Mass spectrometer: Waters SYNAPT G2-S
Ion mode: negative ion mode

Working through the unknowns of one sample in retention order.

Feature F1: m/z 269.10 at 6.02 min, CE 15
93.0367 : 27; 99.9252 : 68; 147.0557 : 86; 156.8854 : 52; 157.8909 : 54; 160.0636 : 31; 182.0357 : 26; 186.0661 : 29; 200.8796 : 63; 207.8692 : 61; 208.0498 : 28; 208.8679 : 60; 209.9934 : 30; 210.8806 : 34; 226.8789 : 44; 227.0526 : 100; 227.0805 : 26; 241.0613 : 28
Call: No confident match or formula.

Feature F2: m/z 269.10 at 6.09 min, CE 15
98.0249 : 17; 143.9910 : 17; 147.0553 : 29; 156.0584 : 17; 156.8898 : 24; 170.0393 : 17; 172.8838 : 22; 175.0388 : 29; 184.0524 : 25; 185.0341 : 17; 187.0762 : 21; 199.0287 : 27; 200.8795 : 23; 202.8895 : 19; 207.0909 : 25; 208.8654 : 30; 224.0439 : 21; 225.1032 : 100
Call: No annotation.

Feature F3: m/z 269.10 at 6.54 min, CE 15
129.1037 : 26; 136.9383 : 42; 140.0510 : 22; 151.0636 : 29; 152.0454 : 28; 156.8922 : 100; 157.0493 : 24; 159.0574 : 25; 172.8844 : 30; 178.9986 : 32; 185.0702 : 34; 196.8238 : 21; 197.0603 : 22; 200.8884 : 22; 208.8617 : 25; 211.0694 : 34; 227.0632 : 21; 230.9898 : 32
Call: Not annotated.

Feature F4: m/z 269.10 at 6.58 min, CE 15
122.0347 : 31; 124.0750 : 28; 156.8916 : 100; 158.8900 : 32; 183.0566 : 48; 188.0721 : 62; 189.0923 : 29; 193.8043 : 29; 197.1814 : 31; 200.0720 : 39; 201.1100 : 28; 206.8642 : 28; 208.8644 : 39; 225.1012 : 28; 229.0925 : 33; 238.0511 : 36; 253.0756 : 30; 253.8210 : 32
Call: Not annotated.

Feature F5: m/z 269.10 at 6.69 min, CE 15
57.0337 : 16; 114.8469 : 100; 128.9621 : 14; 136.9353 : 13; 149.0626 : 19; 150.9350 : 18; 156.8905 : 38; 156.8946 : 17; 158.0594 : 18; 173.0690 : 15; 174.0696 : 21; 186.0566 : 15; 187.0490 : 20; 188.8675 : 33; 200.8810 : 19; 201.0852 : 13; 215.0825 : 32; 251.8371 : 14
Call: No confident match or formula.

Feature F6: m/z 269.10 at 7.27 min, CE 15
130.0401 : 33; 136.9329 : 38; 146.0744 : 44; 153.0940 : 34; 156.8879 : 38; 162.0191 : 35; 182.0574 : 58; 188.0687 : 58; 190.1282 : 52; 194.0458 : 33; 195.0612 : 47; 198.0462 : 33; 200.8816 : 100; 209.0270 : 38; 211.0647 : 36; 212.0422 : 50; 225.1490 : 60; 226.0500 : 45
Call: Unassigned.

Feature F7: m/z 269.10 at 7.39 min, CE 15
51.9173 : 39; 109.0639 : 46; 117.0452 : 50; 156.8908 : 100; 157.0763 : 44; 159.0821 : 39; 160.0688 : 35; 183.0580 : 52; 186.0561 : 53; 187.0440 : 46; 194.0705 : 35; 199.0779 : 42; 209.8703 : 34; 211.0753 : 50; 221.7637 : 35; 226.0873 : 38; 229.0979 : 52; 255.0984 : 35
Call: Unassigned.

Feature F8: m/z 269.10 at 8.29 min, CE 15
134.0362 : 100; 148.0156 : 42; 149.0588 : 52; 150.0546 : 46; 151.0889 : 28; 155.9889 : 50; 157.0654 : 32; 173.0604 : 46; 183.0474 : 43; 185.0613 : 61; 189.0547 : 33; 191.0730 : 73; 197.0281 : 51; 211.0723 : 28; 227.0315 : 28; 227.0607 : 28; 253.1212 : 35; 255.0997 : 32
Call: Unknown.
